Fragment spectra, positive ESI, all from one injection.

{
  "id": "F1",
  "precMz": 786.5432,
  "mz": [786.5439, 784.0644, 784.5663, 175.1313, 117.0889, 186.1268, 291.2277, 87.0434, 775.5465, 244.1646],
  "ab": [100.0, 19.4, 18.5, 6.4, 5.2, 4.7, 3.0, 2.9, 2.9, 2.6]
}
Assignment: Ion formula probably C46H77NO7P+. A better scan would help confirm this. It comes off at 511 s.

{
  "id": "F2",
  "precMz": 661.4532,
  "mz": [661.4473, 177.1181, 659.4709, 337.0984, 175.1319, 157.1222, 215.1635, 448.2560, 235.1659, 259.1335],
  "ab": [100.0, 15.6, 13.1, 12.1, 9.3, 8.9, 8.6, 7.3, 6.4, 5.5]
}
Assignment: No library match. No formula scored well. Fragments with one fitting formula: 157.1222 C9H17O2+. It comes off at 511 s.

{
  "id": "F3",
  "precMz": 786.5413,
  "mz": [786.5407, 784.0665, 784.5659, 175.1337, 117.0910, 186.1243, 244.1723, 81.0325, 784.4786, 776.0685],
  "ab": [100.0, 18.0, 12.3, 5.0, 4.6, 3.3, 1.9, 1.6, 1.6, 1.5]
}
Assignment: Ion formula probably C46H77NO7P+. A better scan would help confirm this. It comes off at 513 s.

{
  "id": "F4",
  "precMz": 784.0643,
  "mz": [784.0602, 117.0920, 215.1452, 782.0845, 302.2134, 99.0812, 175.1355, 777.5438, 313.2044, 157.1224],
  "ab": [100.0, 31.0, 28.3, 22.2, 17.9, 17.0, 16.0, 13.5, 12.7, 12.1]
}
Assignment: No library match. No formula scored well. Fragments with one fitting formula: 157.1224 C9H17O2+, 99.0812 C6H11O+. It comes off at 514 s.

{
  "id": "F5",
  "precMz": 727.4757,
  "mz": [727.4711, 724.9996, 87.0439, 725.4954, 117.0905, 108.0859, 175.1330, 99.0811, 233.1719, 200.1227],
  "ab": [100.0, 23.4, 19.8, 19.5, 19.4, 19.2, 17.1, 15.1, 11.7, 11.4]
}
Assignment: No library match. No formula scored well. Fragments with one fitting formula: 99.0811 C6H11O+, 87.0439 C4H7O2+. It comes off at 514 s.

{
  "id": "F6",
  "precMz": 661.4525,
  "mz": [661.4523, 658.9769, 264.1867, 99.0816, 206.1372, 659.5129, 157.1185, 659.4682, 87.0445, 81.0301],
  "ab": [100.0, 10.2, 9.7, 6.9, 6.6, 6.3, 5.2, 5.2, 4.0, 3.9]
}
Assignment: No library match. No formula scored well. Fragments with one fitting formula: 87.0445 C4H7O2+. It comes off at 514 s.

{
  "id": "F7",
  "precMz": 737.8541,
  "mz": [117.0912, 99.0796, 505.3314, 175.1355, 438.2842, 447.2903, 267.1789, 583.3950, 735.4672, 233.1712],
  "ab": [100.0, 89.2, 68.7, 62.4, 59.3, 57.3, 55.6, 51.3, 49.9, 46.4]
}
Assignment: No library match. No formula scored well. Fragments with one fitting formula: 117.0912 C6H13O2+. It comes off at 515 s.

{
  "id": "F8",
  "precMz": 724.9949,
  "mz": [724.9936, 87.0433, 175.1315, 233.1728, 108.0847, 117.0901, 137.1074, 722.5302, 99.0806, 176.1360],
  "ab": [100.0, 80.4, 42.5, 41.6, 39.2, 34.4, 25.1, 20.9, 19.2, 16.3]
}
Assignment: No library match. No formula scored well. Fragments with one fitting formula: 137.1074 C8H13N2+, 99.0806 C6H11O+, 87.0433 C4H7O2+. It comes off at 516 s.

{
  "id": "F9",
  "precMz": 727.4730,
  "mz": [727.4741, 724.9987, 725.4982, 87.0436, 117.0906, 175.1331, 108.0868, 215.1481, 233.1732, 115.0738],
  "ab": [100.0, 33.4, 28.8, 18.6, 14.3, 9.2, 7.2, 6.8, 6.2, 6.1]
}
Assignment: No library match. No formula scored well. Fragments with one fitting formula: 87.0436 C4H7O2+. It comes off at 516 s.

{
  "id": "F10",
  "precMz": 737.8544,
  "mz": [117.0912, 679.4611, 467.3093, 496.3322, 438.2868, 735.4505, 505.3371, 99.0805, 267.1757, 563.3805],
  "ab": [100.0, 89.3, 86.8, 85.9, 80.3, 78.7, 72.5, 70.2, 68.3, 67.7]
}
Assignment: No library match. No formula scored well. Fragments with one fitting formula: 117.0912 C6H13O2+, 99.0805 C6H11O+. It comes off at 521 s.

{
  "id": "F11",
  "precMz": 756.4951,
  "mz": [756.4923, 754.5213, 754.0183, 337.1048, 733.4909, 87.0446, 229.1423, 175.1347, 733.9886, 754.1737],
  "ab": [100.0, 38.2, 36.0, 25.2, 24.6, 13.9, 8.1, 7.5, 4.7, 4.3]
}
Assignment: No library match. No formula scored well. Fragments with one fitting formula: 87.0446 C4H7O2+. It comes off at 523 s.

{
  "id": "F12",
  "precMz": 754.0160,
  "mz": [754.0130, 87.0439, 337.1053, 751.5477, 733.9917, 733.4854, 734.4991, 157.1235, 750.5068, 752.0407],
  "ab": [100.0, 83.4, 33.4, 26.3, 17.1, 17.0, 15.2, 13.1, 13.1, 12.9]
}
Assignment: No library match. No formula scored well. Fragments with one fitting formula: 87.0439 C4H7O2+. It comes off at 524 s.

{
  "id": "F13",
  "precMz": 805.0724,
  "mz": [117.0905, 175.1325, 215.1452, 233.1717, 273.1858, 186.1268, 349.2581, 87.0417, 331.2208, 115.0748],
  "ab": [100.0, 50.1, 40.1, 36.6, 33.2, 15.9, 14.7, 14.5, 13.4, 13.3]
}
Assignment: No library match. No formula scored well. It comes off at 524 s.

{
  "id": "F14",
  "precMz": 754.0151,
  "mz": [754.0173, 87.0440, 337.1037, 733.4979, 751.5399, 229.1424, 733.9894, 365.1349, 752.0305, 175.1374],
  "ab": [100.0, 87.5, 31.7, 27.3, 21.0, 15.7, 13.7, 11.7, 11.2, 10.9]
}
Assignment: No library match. No formula scored well. Fragments with one fitting formula: 87.0440 C4H7O2+. It comes off at 524 s.

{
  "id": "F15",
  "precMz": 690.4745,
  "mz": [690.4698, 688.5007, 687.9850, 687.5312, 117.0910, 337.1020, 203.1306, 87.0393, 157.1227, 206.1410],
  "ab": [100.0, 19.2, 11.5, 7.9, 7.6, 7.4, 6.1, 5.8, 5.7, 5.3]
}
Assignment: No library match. No formula scored well. Fragments with one fitting formula: 157.1227 C9H17O2+, 117.0910 C6H13O2+. It comes off at 525 s.

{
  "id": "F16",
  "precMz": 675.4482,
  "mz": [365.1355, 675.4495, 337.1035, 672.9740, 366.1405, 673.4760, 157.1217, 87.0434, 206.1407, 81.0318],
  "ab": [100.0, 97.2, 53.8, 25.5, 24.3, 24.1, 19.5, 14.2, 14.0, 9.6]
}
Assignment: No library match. No formula scored well. Fragments with one fitting formula: 87.0434 C4H7O2+. It comes off at 527 s.

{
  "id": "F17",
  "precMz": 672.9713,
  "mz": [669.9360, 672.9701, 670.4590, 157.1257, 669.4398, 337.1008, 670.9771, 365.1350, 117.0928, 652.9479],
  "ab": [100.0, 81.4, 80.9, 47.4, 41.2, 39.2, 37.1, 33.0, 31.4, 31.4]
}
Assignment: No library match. No formula scored well. It comes off at 528 s.

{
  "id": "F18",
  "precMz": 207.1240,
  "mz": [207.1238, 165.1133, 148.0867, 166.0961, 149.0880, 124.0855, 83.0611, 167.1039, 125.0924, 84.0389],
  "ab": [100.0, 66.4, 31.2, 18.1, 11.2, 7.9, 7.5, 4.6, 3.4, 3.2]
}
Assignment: C10H15N4O+; most likely C10H14N4O as [M+H]+. No structure assigned. A better scan would help confirm this. Confidence 0.78. It comes off at 529 s.
Assigned peaks: 207.1238 precursor; 165.1133 C8H13N4+ loss of C2H2O; 148.0867 C8H10N3+ loss of C2H5NO; 83.0611 C4H7N2+ loss of C6H8N2O

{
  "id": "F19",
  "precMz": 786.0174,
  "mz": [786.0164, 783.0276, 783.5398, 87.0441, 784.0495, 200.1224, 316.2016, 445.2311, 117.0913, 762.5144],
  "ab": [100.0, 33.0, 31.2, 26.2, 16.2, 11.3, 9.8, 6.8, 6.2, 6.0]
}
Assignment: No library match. No formula scored well. Fragments with one fitting formula: 117.0913 C6H13O2+, 87.0441 C4H7O2+. It comes off at 531 s.

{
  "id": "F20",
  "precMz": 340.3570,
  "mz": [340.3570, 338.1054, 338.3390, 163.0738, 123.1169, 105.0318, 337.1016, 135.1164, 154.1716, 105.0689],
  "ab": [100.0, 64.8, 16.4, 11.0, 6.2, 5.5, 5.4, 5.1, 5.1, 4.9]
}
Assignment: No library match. No formula scored well. Fragments with one fitting formula: 135.1164 C10H15+, 123.1169 C9H15+, 105.0689 C8H9+. It comes off at 532 s.

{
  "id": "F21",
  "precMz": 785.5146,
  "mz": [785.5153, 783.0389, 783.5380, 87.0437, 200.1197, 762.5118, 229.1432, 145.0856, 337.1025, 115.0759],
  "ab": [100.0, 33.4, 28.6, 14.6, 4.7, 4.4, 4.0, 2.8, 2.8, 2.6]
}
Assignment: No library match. No formula scored well. Fragments with one fitting formula: 115.0759 C6H11O2+, 87.0437 C4H7O2+. It comes off at 532 s.

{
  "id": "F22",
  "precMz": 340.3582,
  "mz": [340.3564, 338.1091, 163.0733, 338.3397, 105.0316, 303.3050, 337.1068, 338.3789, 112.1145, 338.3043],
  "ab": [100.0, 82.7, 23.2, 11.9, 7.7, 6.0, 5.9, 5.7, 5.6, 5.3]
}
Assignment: Ion formula probably C22H46NO+. The call may need more than this one scan. It comes off at 533 s.

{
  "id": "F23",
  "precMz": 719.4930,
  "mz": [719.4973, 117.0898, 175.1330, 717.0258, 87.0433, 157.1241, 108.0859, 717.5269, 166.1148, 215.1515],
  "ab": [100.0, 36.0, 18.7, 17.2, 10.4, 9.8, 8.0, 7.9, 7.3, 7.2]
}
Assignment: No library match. No formula scored well. Fragments with one fitting formula: 87.0433 C4H7O2+. It comes off at 533 s.

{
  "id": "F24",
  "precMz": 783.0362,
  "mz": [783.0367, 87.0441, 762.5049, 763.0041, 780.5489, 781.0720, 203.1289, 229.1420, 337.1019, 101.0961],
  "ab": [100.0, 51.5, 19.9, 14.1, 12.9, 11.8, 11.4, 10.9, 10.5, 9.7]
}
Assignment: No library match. No formula scored well. Fragments with one fitting formula: 101.0961 C6H13O+, 87.0441 C4H7O2+. It comes off at 533 s.

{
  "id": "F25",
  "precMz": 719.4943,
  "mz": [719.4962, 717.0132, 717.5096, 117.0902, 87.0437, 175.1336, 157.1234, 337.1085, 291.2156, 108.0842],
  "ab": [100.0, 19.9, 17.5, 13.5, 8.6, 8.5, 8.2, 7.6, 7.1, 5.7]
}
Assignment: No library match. No formula scored well. Fragments with one fitting formula: 87.0437 C4H7O2+. It comes off at 534 s.

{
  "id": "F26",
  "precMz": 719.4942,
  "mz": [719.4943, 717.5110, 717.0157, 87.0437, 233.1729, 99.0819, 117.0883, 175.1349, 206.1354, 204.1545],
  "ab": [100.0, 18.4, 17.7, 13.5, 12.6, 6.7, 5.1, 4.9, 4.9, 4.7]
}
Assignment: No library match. No formula scored well. Fragments with one fitting formula: 87.0437 C4H7O2+. It comes off at 535 s.

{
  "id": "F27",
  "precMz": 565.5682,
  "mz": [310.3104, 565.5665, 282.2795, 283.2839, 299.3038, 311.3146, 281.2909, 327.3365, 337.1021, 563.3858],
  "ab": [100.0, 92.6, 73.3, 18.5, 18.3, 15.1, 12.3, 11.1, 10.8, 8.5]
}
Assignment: Tentatively N-[2-(hexadecanoylamino)ethyl]octadecanamide, CCCCCCCCCCCCCCCCCC(=O)NCCNC(=O)CCCCCCCCCCCCCCC or a related isomer (C36H72N2O2, [M+H]+). A better scan would help confirm this. Confidence 0.69. It comes off at 535 s.
Assigned peaks: 565.5665 precursor; 327.3365 C20H43N2O+; 310.3104 C20H40NO+; 299.3038 C18H39N2O+; 282.2795 C18H36NO+
Ranked candidates for C36H72N2O2 [M+H]+: N-[2-(hexadecanoylamino)ethyl]octadecanamide, CCCCCCCCCCCCCCCCCC(=O)NCCNC(=O)CCCCCCCCCCCCCCC 0.69; other 0.31

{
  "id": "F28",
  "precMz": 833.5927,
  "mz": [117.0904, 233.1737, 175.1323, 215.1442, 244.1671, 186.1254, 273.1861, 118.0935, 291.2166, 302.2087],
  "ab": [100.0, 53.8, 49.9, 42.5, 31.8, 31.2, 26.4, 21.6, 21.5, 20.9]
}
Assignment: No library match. No formula scored well. It comes off at 536 s.

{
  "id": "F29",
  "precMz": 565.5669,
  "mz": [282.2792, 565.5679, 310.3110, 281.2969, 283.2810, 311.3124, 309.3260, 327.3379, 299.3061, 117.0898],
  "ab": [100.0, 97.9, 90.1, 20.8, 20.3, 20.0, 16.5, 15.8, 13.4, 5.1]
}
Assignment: Likely N-[2-(hexadecanoylamino)ethyl]octadecanamide, CCCCCCCCCCCCCCCCCC(=O)NCCNC(=O)CCCCCCCCCCCCCCC or a close isomer (C36H72N2O2, [M+H]+). Confidence 0.72. It comes off at 536 s.
Assigned peaks: 565.5679 precursor; 327.3379 C20H43N2O+; 310.3110 C20H40NO+; 309.3260 C20H41N2+; 299.3061 C18H39N2O+; 282.2792 C18H36NO+
Ranked candidates for C36H72N2O2 [M+H]+: N-[2-(hexadecanoylamino)ethyl]octadecanamide, CCCCCCCCCCCCCCCCCC(=O)NCCNC(=O)CCCCCCCCCCCCCCC 0.72; other 0.28

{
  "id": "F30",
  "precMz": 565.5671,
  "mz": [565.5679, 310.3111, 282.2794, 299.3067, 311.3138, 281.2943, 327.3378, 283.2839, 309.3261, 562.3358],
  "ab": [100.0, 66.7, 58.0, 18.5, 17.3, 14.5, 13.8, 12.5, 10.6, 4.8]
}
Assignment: Likely N-[2-(hexadecanoylamino)ethyl]octadecanamide, CCCCCCCCCCCCCCCCCC(=O)NCCNC(=O)CCCCCCCCCCCCCCC or a close isomer (C36H72N2O2, [M+H]+). Confidence 0.72. It comes off at 537 s.
Assigned peaks: 565.5679 precursor; 327.3378 C20H43N2O+; 310.3111 C20H40NO+; 309.3261 C20H41N2+; 299.3067 C18H39N2O+; 282.2794 C18H36NO+; 281.2943 C18H37N2+
Ranked candidates for C36H72N2O2 [M+H]+: N-[2-(hexadecanoylamino)ethyl]octadecanamide, CCCCCCCCCCCCCCCCCC(=O)NCCNC(=O)CCCCCCCCCCCCCCC 0.72; other 0.28

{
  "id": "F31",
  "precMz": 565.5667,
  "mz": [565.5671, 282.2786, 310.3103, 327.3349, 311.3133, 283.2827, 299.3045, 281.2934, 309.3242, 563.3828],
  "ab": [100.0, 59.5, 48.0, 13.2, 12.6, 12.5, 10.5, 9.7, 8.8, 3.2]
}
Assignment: Likely N-[2-(hexadecanoylamino)ethyl]octadecanamide, CCCCCCCCCCCCCCCCCC(=O)NCCNC(=O)CCCCCCCCCCCCCCC or a close isomer (C36H72N2O2, [M+H]+). Confidence 0.73. It comes off at 538 s.
Assigned peaks: 565.5671 precursor; 327.3349 C20H43N2O+; 310.3103 C20H40NO+; 309.3242 C20H41N2+; 299.3045 C18H39N2O+; 282.2786 C18H36NO+; 281.2934 C18H37N2+
Ranked candidates for C36H72N2O2 [M+H]+: N-[2-(hexadecanoylamino)ethyl]octadecanamide, CCCCCCCCCCCCCCCCCC(=O)NCCNC(=O)CCCCCCCCCCCCCCC 0.73; other 0.27

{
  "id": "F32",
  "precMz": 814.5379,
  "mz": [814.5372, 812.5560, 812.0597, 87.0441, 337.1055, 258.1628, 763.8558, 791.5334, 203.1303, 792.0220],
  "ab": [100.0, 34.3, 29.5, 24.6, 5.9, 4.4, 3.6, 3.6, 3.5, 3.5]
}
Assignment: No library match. No formula scored well. Fragments with one fitting formula: 87.0441 C4H7O2+. It comes off at 541 s.

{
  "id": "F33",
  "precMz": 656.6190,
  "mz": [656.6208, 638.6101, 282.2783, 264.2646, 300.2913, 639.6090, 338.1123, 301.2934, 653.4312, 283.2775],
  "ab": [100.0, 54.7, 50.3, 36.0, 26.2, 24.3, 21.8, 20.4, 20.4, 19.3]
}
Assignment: Composition C40H82NO5+; not identified further. A better scan would help confirm this. It comes off at 541 s.

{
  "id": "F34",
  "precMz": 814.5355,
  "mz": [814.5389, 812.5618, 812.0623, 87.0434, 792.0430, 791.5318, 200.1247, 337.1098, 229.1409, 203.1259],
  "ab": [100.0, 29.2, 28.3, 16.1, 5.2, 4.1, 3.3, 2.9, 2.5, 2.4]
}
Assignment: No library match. No formula scored well. Fragments with one fitting formula: 87.0434 C4H7O2+. It comes off at 542 s.

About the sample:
Instrument: maXis
Run details: run type: blank
Dataset: Danone fermentation study
Keywords: fecal, fermentation, fermented foods
